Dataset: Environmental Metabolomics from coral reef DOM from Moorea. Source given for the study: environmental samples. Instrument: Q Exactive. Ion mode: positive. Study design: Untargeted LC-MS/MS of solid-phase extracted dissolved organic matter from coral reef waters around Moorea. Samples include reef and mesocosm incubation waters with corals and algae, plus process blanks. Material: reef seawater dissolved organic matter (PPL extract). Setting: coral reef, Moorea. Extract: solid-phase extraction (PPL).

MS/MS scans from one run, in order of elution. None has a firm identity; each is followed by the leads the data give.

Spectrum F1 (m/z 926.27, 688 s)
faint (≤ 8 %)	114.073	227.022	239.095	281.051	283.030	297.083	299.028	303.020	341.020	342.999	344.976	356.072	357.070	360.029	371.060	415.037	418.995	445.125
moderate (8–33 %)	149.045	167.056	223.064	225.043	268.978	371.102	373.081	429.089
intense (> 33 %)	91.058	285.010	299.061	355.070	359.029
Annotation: Reads as siloxane background ion.

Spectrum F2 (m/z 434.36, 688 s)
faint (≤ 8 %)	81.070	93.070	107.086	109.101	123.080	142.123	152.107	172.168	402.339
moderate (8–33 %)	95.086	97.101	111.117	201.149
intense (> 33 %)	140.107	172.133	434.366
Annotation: By mass alone: 172.133 C9H18NO2+, 152.107 C9H14NO+, 140.107 C8H14NO+, 111.117 C8H15+, 97.101 C7H13+, 95.086 C7H11+.

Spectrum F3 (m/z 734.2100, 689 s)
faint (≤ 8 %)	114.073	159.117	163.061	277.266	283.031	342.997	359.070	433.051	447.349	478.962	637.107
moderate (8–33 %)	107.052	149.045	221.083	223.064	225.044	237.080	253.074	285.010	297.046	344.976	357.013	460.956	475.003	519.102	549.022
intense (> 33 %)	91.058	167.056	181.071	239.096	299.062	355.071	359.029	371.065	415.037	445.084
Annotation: Reads as siloxane background ion.

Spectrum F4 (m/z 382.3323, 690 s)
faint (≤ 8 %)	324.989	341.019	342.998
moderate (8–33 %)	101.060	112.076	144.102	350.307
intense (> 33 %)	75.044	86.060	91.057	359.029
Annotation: By mass alone: 144.102 C7H14NO2+, 112.076 C6H10NO+, 101.060 C5H9O2+, 86.060 C4H8NO+, 75.044 C3H7O2+.

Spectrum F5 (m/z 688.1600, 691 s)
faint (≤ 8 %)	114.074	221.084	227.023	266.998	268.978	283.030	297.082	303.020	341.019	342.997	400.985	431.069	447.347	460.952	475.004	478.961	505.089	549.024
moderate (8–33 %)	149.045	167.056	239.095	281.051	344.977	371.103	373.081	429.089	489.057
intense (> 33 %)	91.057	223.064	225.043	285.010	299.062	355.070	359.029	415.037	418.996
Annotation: Reads as siloxane background ion.

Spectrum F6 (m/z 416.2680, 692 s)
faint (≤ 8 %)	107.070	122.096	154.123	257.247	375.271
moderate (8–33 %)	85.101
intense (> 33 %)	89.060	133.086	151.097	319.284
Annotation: By mass alone: 151.097 C6H15O4+, 133.086 C6H13O3+, 107.070 C4H11O3+, 89.060 C4H9O2+, 85.101 C6H13+. Commonly read as 133.086 (polyethylene glycol unit), 89.060 (polyethylene glycol unit), though other structures fit.

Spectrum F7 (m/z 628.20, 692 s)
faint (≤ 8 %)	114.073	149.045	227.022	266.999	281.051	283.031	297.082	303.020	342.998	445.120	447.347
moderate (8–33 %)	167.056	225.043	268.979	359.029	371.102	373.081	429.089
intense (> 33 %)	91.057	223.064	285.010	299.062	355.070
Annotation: Reads as siloxane background ion.

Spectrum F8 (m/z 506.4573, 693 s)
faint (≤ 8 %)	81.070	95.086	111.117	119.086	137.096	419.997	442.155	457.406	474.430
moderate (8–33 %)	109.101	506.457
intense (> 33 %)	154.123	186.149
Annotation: By mass alone: 154.123 C9H16NO+, 109.101 C8H13+.

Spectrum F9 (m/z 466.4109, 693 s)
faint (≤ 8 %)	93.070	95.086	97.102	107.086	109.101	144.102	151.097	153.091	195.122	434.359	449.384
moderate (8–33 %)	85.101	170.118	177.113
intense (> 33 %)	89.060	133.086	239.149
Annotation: By mass alone: 170.118 C9H16NO2+, 133.086 C6H13O3+, 95.086 C7H11+, 89.060 C4H9O2+, 85.101 C6H13+. Commonly read as 133.086 (polyethylene glycol unit), 89.060 (polyethylene glycol unit), though other structures fit.

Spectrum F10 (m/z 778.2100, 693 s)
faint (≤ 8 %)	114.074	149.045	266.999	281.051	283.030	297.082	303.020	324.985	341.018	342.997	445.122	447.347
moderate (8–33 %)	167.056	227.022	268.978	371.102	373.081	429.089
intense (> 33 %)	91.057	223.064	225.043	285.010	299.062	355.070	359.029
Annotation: Reads as siloxane background ion.

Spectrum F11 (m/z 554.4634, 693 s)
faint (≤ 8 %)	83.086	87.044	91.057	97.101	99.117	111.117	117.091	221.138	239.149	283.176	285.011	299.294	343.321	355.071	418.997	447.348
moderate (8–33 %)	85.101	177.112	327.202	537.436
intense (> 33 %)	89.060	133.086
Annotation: By mass alone: 133.086 C6H13O3+, 117.091 C6H13O2+, 97.101 C7H13+, 89.060 C4H9O2+, 85.101 C6H13+. Commonly read as 133.086 (polyethylene glycol unit), 89.060 (polyethylene glycol unit), though other structures fit.

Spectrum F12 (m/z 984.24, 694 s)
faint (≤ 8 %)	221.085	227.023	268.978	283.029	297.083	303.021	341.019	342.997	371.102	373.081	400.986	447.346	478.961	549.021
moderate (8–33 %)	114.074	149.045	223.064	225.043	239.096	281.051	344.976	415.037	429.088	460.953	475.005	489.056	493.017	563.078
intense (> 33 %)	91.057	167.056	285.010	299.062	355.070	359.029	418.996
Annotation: Reads as siloxane background ion.

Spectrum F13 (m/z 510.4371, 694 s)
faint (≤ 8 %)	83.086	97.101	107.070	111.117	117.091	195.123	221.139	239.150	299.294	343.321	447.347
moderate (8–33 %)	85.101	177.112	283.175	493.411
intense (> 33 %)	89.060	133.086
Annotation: By mass alone: 133.086 C6H13O3+, 97.101 C7H13+, 89.060 C4H9O2+, 85.101 C6H13+. Commonly read as 133.086 (polyethylene glycol unit), 89.060 (polyethylene glycol unit), though other structures fit.

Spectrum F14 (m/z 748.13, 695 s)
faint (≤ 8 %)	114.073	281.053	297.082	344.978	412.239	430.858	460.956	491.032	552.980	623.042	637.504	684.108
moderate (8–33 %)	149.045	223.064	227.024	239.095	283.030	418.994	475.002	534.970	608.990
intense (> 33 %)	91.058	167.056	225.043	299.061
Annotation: Reads as siloxane background ion.

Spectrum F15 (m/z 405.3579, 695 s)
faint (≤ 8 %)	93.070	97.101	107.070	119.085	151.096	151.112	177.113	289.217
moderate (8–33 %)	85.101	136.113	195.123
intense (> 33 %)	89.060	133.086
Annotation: By mass alone: 136.113 C9H14N+, 133.086 C6H13O3+, 119.085 C9H11+, 107.070 C4H11O3+, 89.060 C4H9O2+, 85.101 C6H13+. Commonly read as 133.086 (polyethylene glycol unit), 89.060 (polyethylene glycol unit), though other structures fit.

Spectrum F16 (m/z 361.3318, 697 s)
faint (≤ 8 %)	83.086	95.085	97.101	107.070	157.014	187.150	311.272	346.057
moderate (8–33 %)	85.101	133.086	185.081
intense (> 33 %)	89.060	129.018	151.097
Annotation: By mass alone: 151.097 C6H15O4+, 133.086 C6H13O3+, 129.018 C5H5O4+, 89.060 C4H9O2+, 85.101 C6H13+. Commonly read as 133.086 (polyethylene glycol unit), 89.060 (polyethylene glycol unit), though other structures fit.
